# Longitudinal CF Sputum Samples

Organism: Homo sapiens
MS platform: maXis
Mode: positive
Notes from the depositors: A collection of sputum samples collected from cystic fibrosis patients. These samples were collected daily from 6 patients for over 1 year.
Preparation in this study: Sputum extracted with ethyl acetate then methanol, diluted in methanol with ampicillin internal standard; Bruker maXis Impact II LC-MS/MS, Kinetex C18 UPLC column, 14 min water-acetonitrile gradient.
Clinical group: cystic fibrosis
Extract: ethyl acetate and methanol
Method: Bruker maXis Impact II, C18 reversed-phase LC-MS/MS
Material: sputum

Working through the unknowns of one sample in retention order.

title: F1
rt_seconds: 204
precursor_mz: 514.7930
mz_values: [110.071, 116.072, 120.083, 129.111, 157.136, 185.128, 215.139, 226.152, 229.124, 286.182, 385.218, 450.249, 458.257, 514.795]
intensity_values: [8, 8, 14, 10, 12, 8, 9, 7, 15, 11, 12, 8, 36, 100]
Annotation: By mass alone: 116.072 C5H10NO2+.

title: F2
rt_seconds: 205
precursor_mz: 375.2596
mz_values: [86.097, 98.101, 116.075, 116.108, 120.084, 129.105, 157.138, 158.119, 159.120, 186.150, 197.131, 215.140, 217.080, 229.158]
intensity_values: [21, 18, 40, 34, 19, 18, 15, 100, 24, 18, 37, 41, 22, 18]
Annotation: By mass alone: 116.108 C6H14NO+, 86.097 C5H12N+.

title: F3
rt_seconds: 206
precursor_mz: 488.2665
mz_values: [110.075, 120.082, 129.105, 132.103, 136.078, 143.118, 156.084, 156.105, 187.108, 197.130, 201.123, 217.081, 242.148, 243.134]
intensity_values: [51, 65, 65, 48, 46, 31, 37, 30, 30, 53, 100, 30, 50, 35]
ion: [null, null, null, null, null, "C7H15N2O+", null, null, "C8H15N2O3+", "C10H17N2O2+", "C9H17N2O3+", "C8H13N2O5+", "C6H20N5O5+", "C11H19N2O4+"]
Annotation: Ion C21H38N5O8+, likely [M+H]+ of C21H37N5O8; structure open. A better scan would help confirm this.

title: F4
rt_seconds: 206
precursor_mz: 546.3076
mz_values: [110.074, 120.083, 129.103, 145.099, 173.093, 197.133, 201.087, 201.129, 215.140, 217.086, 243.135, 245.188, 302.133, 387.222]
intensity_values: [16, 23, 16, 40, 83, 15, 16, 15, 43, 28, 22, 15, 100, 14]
ion: [null, null, "C6H13N2O+", null, "C7H13N2O3+", "C15H17+", "C8H13N2O4+", "C14H17O+", "C10H19N2O3+", "C13H13O3+", "C11H19N2O4+", "C15H23N3+•", null, "C17H31N4O6+ (C7H13NO3 lost)"]
Annotation: Ion formula probably C24H44N5O9+.

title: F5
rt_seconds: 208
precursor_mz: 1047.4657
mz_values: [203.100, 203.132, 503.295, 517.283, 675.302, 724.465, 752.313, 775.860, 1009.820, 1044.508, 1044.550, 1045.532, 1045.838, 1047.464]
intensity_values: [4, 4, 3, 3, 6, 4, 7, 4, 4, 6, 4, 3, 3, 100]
ion: [null, "C13H17NO+•", null, null, null, null, null, null, null, null, null, null, null, "C46H67N10O18+ (precursor)"]
Annotation: Ion formula probably C46H67N10O18+. Another ion of the same compound would help confirm this.

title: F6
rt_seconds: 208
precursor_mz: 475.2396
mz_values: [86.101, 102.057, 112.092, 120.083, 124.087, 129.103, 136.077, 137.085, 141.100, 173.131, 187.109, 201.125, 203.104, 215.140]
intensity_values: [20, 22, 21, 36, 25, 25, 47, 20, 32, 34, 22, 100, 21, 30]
ion: [null, null, null, null, "C6H10N3+", "C6H13N2O+", null, null, null, null, "C8H15N2O3+", "C9H17N2O3+", "C8H15N2O4+", "C10H19N2O3+"]
Annotation: Ion formula probably C20H35N4O9+. The call may need more than this one scan.

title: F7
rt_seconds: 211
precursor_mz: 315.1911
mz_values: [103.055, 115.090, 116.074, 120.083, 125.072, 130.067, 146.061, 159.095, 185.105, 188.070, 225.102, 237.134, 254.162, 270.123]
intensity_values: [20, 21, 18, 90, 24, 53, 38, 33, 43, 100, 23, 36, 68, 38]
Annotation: By mass alone: 125.072 C6H9N2O+, 103.055 C8H7+.

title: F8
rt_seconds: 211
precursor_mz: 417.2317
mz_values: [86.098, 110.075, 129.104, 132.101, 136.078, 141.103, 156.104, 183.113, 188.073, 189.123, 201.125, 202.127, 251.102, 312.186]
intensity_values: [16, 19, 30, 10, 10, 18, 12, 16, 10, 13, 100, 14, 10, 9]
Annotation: By mass alone: 141.103 C7H13N2O+, 129.104 C6H13N2O+, 86.098 C5H12N+.

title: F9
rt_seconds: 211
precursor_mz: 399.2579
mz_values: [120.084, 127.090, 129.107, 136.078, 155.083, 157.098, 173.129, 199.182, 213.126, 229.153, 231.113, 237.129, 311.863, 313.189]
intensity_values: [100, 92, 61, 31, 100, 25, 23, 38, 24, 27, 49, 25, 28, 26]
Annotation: Ion formula probably C19H35N4O5+. The call may need more than this one scan. Some main peaks are unassigned, so the spectrum may be mixed.

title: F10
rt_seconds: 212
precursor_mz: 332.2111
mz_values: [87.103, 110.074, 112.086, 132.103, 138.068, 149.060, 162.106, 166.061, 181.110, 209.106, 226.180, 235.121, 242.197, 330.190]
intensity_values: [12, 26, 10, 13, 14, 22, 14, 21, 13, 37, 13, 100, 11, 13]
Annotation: By mass alone: 132.103 C6H14NO2+.

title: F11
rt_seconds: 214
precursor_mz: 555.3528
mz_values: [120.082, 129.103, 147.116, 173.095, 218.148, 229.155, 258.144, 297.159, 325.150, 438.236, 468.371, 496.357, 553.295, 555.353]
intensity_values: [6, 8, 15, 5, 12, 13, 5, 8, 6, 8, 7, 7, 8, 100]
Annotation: By mass alone: 120.082 C8H10N+.

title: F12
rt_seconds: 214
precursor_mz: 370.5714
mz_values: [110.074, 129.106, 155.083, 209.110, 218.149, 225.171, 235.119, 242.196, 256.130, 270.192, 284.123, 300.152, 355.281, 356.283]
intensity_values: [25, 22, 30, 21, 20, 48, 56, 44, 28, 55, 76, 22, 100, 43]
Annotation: Not annotated.

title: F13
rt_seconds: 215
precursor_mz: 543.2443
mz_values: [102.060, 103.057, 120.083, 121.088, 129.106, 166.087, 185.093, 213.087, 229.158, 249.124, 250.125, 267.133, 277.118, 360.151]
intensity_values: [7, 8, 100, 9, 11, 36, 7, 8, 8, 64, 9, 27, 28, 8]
ion: [null, null, null, null, null, "C9H12NO2+", "C8H13N2O3+", "C9H13N2O4+", null, "C13H17N2O3+", null, "C13H19N2O4+", "C14H17N2O4+", null]
Annotation: Ion C27H35N4O8+, likely [M+H]+ of C27H34N4O8; structure open.
Ranked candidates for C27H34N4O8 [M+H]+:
CC(O)C(NC(=O)C(CCC(=O)O)NC(=O)C(N)Cc1ccccc1)C(=O)NC(Cc1ccccc1)C(=O)O (in silico), p=0.16
other, p=0.84

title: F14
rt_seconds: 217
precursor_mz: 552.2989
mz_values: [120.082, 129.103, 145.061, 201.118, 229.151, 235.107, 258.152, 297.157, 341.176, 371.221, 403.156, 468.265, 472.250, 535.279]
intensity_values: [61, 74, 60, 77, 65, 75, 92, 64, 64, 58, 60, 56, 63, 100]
ion: [null, "C6H13N2O+", "C5H9N2O3+", null, null, "C12H15N2O3+", null, null, "C21H25O4+", null, null, null, "C21H36N4O8+•", "C26H39N4O8+ (NH3 lost)"]
Annotation: Ion formula probably C26H42N5O8+. A better scan would help confirm this.

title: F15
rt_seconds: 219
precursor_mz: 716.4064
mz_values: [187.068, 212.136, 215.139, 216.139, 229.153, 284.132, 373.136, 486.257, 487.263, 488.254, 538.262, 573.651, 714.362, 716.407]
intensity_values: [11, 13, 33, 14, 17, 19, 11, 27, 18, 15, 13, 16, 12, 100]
ion: [null, null, "C10H19N2O3+", null, null, null, null, null, null, null, null, null, null, "C32H55N9NaO8+ (precursor)"]
Annotation: Ion C32H55N9NaO8+, likely [M+Na]+ of C32H55N9O8; structure open. Another ion of the same compound would help confirm this.

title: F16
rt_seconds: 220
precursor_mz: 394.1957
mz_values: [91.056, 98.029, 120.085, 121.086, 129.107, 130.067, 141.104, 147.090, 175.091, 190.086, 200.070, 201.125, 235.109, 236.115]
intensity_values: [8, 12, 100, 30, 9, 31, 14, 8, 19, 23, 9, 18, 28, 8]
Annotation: Ion C19H28N3O6+, likely [M+H]+ of C19H27N3O6; structure open. Some main peaks are unassigned, so the spectrum may be mixed.

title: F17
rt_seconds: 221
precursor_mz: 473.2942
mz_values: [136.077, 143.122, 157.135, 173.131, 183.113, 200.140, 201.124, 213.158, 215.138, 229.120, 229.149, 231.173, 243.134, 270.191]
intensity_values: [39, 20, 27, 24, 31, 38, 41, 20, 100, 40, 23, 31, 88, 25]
ion: [null, null, null, "C13H17+", "C9H15N2O2+", "C9H18N3O2+", "C9H17N2O3+", "C11H21N2O2+", "C10H19N2O3+", "C10H17N2O4+", null, null, "C11H19N2O4+", null]
Annotation: Ion formula probably C22H41N4O7+. A better scan would help confirm this.

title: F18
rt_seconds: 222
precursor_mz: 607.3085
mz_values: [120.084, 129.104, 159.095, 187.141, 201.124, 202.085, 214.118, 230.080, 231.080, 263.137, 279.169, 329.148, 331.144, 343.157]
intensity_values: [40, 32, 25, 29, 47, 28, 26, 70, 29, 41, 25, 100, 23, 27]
ion: [null, null, null, null, "C9H17N2O3+", "C12H12NO2+", "C9H16N3O3+", null, null, null, null, null, null, null]
Annotation: Ion C28H43N6O9+, likely [M+H]+ of C28H42N6O9; structure open. A better scan would help confirm this.

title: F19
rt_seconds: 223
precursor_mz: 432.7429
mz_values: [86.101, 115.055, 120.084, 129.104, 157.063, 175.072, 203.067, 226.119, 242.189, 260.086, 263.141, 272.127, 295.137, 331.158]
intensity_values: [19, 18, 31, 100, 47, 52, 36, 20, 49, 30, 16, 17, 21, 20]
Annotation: By mass alone: 129.104 C6H13N2O+, 115.055 C9H7+.

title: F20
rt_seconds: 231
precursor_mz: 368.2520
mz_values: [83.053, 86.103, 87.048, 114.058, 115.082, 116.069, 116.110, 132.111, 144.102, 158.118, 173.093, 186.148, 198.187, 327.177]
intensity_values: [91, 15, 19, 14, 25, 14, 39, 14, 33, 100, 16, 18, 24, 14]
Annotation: No annotation.

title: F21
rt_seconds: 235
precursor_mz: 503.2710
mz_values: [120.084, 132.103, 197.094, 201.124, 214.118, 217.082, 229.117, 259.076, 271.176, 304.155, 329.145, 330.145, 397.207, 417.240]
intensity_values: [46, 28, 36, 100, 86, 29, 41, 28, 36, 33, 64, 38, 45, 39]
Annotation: By mass alone: 132.103 C6H14NO2+.

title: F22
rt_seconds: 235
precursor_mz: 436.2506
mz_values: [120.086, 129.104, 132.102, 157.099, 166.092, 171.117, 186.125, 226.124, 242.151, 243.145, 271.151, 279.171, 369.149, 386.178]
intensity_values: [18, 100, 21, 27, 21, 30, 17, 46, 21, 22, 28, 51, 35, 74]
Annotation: By mass alone: 171.117 C13H15+.

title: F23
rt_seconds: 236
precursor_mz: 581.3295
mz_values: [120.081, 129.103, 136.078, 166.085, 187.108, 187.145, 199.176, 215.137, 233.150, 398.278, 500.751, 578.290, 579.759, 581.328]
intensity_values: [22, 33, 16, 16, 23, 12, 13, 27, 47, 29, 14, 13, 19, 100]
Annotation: By mass alone: 129.103 C6H13N2O+, 120.081 C8H10N+.

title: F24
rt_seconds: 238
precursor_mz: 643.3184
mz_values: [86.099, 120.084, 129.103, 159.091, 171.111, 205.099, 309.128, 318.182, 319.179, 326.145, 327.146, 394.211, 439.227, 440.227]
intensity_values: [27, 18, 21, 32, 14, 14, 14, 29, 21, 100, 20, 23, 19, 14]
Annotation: By mass alone: 129.103 C6H13N2O+.

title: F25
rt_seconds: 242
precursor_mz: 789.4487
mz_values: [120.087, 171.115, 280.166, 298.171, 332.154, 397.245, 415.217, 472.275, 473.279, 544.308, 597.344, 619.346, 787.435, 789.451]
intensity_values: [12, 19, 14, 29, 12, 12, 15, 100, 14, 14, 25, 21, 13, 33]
ion: [null, null, "C14H22N3O3+", "C9H24N5O6+", null, null, null, null, null, null, null, null, null, "C38H61N8O10+ (precursor)"]
Annotation: Ion C38H61N8O10+, likely [M+H]+ of C38H60N8O10; structure open. Likely class: Polypeptides. A better scan would help confirm this.

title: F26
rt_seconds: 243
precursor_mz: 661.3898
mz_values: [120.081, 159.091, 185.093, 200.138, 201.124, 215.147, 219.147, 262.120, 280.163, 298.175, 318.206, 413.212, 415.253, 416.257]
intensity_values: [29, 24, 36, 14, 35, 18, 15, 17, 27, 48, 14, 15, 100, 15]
ion: ["C8H10N+", "C10H11N2+", "C8H13N2O3+", null, "C9H17N2O3+", null, null, "C13H16N3O3+", "C9H22N5O5+", null, "C19H28NO3+", "C17H29N6O6+", null, null]
Annotation: Ion C33H53N6O8+, likely [M+H]+ of C33H52N6O8; structure open. A better scan would help confirm this.

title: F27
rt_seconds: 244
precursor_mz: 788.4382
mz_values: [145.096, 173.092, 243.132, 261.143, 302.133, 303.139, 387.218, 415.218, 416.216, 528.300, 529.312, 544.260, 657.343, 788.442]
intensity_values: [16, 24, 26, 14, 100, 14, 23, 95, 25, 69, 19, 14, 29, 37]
ion: [null, "C7H13N2O3+", "C6H19N4O6+", null, null, null, null, null, null, null, null, null, null, "C35H62N7O13+ (precursor)"]
Annotation: Ion C35H62N7O13+, likely [M+H]+ of C35H61N7O13; structure open. Likely class: Carboxylic acids and derivatives.

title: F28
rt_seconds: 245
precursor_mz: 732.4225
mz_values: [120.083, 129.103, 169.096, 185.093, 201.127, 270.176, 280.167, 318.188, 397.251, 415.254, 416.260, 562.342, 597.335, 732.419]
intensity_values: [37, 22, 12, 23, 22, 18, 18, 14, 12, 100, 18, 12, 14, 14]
ion: [null, "C6H13N2O+", "C6H11N5O+•", "C8H13N2O3+", "C14H17O+", "C8H24N5O5+", "C14H22N3O3+", "C11H24N7O4+", null, null, null, null, null, null]
Annotation: Ion C36H58N7O9+, likely [M+H]+ of C36H57N7O9; structure open. A better scan would help confirm this.

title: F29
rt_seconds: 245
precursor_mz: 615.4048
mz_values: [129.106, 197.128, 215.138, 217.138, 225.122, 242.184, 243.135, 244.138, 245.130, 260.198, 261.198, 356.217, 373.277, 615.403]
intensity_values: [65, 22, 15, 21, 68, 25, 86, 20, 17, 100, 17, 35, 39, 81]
ion: [null, null, null, null, null, null, null, null, "C14H17N2O2+", "C12H26N3O3+", "C16H25N2O+", null, null, "C29H55N6O8+ (precursor)"]
Annotation: Ion formula probably C29H55N6O8+.
Ranked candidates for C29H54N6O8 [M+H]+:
CCC(C)C(N)C(=O)NC(CCC(=O)O)C(=O)NC(C(=O)NC(CCCCN)C(=O)NC(C(=O)O)C(C)CC)C(C)CC (in silico), p=0.11
other, p=0.89
